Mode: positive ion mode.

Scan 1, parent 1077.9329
1077.9313[100] "C65H126N2O7P+ precursor"; 1051.9137[34] "C63H124N2O7P+"; 795.6713[3] "C47H92N2O5P+"; 769.6523[1]; 184.0731[17] "C5H15NO4P+"
Interpretation: A weak lead: SM 60:4;O3, C65H125N2O7P, [M+H]+. Confidence 0.51. Observed at 614 s.

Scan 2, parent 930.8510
916.8354[100] "C58H110NO6+"; 612.6078[8] "C42H78NO+"; 603.5371[2]; 601.5170[9] "C39H69O4+"; 599.4989[4]; 264.2690[7] "C18H34N+"; 102.1278[8]
Interpretation: Ion formula probably C59H112NO6+. Confidence 0.75. Observed at 615 s.

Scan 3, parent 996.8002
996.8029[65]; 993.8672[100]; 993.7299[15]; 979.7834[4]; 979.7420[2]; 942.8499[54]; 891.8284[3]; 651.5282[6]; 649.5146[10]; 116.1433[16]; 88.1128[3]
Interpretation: Ion formula probably C65H106NO6+. Much of the strong signal is not assigned to this ion. Observed at 616 s.

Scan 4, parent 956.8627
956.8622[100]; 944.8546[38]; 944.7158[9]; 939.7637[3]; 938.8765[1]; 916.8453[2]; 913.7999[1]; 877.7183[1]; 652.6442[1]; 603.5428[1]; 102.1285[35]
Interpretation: Ion formula probably C61H114NO6+. A better scan would help confirm this. Observed at 618 s.

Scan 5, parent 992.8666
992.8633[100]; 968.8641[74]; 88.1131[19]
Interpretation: Ion formula probably C64H114NO6+. A better scan would help confirm this. Observed at 618 s.

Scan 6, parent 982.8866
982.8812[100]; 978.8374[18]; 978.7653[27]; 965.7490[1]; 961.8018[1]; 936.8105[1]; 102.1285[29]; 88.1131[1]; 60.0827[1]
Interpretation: Ion formula probably C63H116NO6+. A better scan would help confirm this. Observed at 621 s.

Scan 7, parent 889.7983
889.7975[86] "C55H105N2O6+ precursor"; 886.8630[3]; 886.7841[100]; 869.7562[11]; 868.8453[15]; 851.7510[3]; 627.5314[3]; 615.5331[4]; 613.5179[7] "C35H69N2O6+"; 612.6038[4]; 603.5333[9]; 601.5194[32]; 599.5040[14] "C34H67N2O6+"; 591.5384[4]; 589.5159[48]; 587.5037[26]; 577.5221[10] "C37H69O4+"; 575.5035[18]; 563.5033[4]; 264.2688[5] "C18H34N+"; 59.0624[13]
Interpretation: Ion formula C55H105N2O6+; adduct and structure open. Another ion of the same compound would help confirm this. Confidence 0.96. Observed at 625 s.

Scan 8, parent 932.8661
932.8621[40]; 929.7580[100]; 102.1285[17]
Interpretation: Ion formula probably C59H114NO6+. A better scan would help confirm this. Much of the strong signal is not assigned to this ion. Observed at 626 s.

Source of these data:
Sample origin: Mus musculus
Sample metadata: time: 10 months; treatment: maternal Western diet plus BPA; material: plasma
Project: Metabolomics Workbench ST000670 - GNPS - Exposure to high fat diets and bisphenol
